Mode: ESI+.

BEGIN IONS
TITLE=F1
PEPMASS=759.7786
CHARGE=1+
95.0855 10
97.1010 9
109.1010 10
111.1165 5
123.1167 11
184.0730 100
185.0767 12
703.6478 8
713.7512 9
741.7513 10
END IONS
Fragments with one fitting formula: 123.1167 C9H15+, 111.1165 C8H15+, 109.1010 C8H13+, 97.1010 C7H13+, 95.0855 C7H11+. Observed at 69.1 min.

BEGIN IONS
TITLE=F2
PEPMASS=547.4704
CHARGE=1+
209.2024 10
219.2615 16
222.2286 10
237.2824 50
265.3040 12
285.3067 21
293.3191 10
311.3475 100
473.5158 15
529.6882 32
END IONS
Ion formula C35H63O4+; adduct and structure open. A better scan would help confirm this. Observed at 69.1 min.

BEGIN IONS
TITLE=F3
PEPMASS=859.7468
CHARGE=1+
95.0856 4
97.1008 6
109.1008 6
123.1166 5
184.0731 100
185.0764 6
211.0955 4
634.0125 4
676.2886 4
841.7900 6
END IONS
Fragments with one fitting formula: 109.1008 C8H13+, 97.1008 C7H13+. Observed at 69.2 min.

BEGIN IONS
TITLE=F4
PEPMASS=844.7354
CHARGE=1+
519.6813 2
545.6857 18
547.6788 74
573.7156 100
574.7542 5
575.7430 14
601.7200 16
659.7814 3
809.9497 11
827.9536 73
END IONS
Best ion formula, uncertain: C53H98NO6+. Observed at 69.3 min.

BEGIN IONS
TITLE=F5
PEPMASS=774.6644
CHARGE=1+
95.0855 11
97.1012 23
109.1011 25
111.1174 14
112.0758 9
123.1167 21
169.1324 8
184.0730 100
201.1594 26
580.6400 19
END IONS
Fragments with one fitting formula: 123.1167 C9H15+, 111.1174 C8H15+, 109.1011 C8H13+, 97.1012 C7H13+, 95.0855 C7H11+. Observed at 69.4 min.

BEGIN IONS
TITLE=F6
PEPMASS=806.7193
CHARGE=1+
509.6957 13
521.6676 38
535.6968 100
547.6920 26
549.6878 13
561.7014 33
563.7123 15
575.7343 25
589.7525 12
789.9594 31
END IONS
Ion formula C50H96NO6+; adduct and structure open. A better scan would help confirm this. Observed at 69.4 min.

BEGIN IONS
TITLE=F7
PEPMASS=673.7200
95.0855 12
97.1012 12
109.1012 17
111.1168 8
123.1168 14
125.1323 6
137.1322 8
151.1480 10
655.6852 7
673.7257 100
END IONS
Ranked ion formulas (unconfirmed): C47H93O+, score 0.49. Fragments with one fitting formula: 151.1480 C11H19+, 137.1322 C10H17+, 125.1323 C9H17+, 123.1168 C9H15+, 111.1168 C8H15+, 109.1012 C8H13+, 97.1012 C7H13+, 95.0855 C7H11+. Observed at 69.4 min.

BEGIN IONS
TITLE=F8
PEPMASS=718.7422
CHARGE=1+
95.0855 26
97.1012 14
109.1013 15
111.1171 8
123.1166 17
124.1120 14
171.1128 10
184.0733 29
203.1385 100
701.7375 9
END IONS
Best ion formula, uncertain: C48H96NO2+. Observed at 69.5 min.

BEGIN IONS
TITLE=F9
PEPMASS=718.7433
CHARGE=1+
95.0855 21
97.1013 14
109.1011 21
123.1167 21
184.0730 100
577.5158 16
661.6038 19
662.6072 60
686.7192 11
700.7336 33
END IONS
Precursor loses H2O to 700.7336, CH4O to 686.7192. Fragments with one fitting formula: 123.1167 C9H15+, 109.1011 C8H13+, 97.1013 C7H13+, 95.0855 C7H11+. Observed at 69.6 min.

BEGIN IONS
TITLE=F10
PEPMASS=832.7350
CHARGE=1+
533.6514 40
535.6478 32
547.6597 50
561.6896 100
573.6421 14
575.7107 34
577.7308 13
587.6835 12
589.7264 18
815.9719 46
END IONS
Best ion formula, uncertain: C52H98NO6+. Observed at 69.6 min.

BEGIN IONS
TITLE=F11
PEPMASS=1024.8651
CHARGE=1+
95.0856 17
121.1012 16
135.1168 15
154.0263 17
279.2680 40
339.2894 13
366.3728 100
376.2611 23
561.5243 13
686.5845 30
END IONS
Fragments with one fitting formula: 135.1168 C10H15+, 121.1012 C9H13+, 95.0856 C7H11+. Observed at 69.6 min.

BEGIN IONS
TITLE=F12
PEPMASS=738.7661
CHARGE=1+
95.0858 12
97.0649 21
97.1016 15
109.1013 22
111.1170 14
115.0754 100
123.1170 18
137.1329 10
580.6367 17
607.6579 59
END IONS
Fragments with one fitting formula: 137.1329 C10H17+, 123.1170 C9H15+, 111.1170 C8H15+, 109.1013 C8H13+, 97.1016 C7H13+, 95.0858 C7H11+. Observed at 69.7 min.

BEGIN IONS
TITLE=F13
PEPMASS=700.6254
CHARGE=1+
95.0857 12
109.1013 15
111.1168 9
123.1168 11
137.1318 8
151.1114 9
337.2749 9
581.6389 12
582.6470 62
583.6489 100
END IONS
Fragments with one fitting formula: 137.1318 C10H17+, 123.1168 C9H15+, 111.1168 C8H15+, 109.1013 C8H13+, 95.0857 C7H11+. Observed at 69.7 min.

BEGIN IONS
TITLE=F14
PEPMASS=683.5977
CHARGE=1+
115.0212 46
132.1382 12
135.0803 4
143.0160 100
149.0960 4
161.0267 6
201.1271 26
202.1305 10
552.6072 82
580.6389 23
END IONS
Best ion formula, uncertain: C42H83O4S+. A better scan would help confirm this. Observed at 69.7 min.
Possible structures for C42H82O4S [M+H]+ (probability): 0.34 octadecyl 3-(3-octadecoxy-3-oxopropyl)sulfanylpropanoate, CCCCCCCCCCCCCCCCCCOC(=O)CCSCCC(=O)OCCCCCCCCCCCCCCCCCC; 0.66 something else
Fragment ions: m/z 115.0212 C5H7OS+; m/z 135.0803 C9H11O+; m/z 143.0160 C6H7O2S+; m/z 149.0960 C10H13O+; m/z 161.0267 C6H9O3S+; m/z 201.1271 C14H17O+

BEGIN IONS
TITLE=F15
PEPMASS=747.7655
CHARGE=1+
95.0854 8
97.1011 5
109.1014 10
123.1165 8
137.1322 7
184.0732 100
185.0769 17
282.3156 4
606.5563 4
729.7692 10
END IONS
Fragments with one fitting formula: 137.1322 C10H17+, 123.1165 C9H15+, 109.1014 C8H13+, 95.0854 C7H11+. Observed at 69.7 min.

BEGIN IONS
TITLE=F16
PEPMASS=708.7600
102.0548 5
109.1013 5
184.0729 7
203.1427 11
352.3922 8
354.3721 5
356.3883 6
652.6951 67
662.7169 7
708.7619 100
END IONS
Ranked ion formulas (unconfirmed): C47H98NO2+, score 0.49. Precursor loses C2H6O to 662.7169. Fragments with one fitting formula: 109.1013 C8H13+, 102.0548 C4H8NO2+. Observed at 69.7 min.

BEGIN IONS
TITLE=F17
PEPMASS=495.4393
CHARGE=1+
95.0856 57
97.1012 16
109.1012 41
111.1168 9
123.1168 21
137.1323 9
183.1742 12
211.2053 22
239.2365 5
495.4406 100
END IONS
Best ion formula, uncertain: C31H59O4+. Observed at 69.8 min.
Fragment ions: m/z 95.0856 C7H11+; m/z 97.1012 C7H13+; m/z 109.1012 C8H13+; m/z 111.1168 C8H15+; m/z 123.1168 C9H15+; m/z 137.1323 C10H17+; m/z 183.1742 C12H23O+; m/z 211.2053 C14H27O+; m/z 239.2365 C16H31O+; m/z 495.4406 C31H59O4+ (precursor)

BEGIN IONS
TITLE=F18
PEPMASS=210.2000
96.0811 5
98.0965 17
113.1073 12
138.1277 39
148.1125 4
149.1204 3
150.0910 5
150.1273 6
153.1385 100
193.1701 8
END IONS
Unassigned. Observed at 69.9 min.

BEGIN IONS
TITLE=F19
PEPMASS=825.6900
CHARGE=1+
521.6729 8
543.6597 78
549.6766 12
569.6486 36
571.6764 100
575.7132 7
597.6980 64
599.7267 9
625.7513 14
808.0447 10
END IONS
Ion formula C51H94NaO6+; adduct and structure open. A better scan would help confirm this. Observed at 69.9 min.

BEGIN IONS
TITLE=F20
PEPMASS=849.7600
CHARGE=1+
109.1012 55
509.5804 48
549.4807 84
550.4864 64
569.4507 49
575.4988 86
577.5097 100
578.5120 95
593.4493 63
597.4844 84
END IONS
Best ion formula, uncertain: C52H101N2O6+. Observed at 69.9 min.
Fragment ions: m/z 109.1012 C8H13+; m/z 549.4807 C30H65N2O6+; m/z 550.4864 C34H64NO4+; m/z 569.4507 C32H61N2O6+; m/z 575.4988 C32H67N2O6+; m/z 577.5097 C36H67NO4+•; m/z 578.5120 C36H68NO4+; m/z 597.4844 C34H65N2O6+

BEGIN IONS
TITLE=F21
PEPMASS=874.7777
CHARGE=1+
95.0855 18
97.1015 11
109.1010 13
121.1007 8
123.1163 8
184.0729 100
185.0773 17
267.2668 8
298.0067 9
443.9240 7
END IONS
Fragments with one fitting formula: 123.1163 C9H15+, 121.1007 C9H13+, 109.1010 C8H13+, 97.1015 C7H13+, 95.0855 C7H11+. Observed at 70.0 min.

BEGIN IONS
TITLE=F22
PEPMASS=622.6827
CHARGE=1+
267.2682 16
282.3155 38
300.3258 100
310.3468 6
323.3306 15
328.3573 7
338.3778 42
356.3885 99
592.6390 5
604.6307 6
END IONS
Likely inorganic or metal-containing ion. A better scan would help confirm this. Observed at 70.0 min.

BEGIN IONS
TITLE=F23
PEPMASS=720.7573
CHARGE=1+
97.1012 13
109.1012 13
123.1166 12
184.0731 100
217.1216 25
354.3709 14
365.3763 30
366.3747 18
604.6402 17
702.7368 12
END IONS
Fragments with one fitting formula: 123.1166 C9H15+, 109.1012 C8H13+, 97.1012 C7H13+. Observed at 70.1 min.

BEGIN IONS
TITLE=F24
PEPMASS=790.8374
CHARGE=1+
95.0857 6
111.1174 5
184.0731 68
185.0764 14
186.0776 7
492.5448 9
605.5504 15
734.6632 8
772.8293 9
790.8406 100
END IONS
Precursor loses H2O to 772.8293. Fragments with one fitting formula: 111.1174 C8H15+, 95.0857 C7H11+. Observed at 70.1 min.

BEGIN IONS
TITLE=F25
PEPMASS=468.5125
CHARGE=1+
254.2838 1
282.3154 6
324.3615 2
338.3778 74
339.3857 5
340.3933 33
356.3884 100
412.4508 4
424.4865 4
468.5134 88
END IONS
Ion C31H66NO+, likely [M]+ of C31H66NO; structure open. Observed at 70.2 min.
Fragment ions: m/z 282.3154 C19H40N+; m/z 338.3778 C23H48N+; m/z 340.3933 C23H50N+; m/z 356.3884 C23H50NO+; m/z 468.5134 C31H66NO+ (precursor)

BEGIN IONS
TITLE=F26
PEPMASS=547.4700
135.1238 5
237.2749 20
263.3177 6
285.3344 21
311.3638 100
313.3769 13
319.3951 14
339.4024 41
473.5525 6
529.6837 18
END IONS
Ion formula C35H63O4+; adduct and structure open. A better scan would help confirm this. Observed at 70.2 min.

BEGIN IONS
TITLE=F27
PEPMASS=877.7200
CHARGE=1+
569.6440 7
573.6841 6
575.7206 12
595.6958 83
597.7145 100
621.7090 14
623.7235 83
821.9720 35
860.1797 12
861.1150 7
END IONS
Ion formula C55H98NaO6+; adduct and structure open. A better scan would help confirm this. Observed at 70.2 min.

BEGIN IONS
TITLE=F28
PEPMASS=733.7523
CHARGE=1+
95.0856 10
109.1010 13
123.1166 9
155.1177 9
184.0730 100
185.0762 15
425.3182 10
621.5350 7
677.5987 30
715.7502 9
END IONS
Fragments with one fitting formula: 123.1166 C9H15+, 109.1010 C8H13+, 95.0856 C7H11+. Observed at 70.2 min.

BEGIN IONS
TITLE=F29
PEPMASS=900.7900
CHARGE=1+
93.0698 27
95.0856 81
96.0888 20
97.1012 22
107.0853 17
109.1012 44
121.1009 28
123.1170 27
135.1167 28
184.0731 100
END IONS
Fragments with one fitting formula: 135.1167 C10H15+, 123.1170 C9H15+, 121.1009 C9H13+, 109.1012 C8H13+, 107.0853 C8H11+, 97.1012 C7H13+, 95.0856 C7H11+, 93.0698 C7H9+. Observed at 70.2 min.

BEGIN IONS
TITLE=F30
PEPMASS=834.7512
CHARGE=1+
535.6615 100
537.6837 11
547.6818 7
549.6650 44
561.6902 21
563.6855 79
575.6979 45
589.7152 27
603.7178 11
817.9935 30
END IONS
Ion formula C52H100NO6+; adduct and structure open. A better scan would help confirm this. Observed at 70.3 min.

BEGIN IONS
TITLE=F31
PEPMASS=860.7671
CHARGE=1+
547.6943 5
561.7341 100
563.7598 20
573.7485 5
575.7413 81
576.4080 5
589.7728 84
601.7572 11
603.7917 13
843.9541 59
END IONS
Best ion formula, uncertain: C54H102NO6+. Observed at 70.3 min.

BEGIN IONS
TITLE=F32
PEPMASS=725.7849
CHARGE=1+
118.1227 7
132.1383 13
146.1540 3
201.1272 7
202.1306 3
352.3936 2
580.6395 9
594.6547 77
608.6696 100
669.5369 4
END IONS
Fragments with one fitting formula: 132.1383 C7H18NO+, 118.1227 C6H16NO+. Observed at 70.4 min.

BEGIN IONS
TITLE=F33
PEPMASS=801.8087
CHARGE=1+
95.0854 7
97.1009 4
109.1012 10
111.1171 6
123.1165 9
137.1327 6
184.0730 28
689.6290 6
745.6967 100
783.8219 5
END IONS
Fragments with one fitting formula: 137.1327 C10H17+, 123.1165 C9H15+, 111.1171 C8H15+, 109.1012 C8H13+, 95.0854 C7H11+. Observed at 70.4 min.

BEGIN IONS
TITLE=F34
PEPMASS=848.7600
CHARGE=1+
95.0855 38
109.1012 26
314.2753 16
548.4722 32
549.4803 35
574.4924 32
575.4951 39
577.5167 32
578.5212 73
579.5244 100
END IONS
Best ion formula, uncertain: C53H100NO6+. The selected precursor is its M+2 isotope peak. Observed at 70.5 min.

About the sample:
Organism: Homo sapiens
Mass spectrometer: LTQ Orbitrap Velos
Study design: Lipidomics of primary human airway epithelial cells infected with icMERS-CoV or mock-infected, sampled over a 0-48 h time course. The study asks how the host lipid profile changes during coronavirus infection.
Sample metadata: method: lipidomics LC-MS/MS positive mode, HSS T3 column, LTQ Orbitrap Velos; material: primary human airway epithelial cells; time: 36 h; treatment: icMERS-CoV infection
Data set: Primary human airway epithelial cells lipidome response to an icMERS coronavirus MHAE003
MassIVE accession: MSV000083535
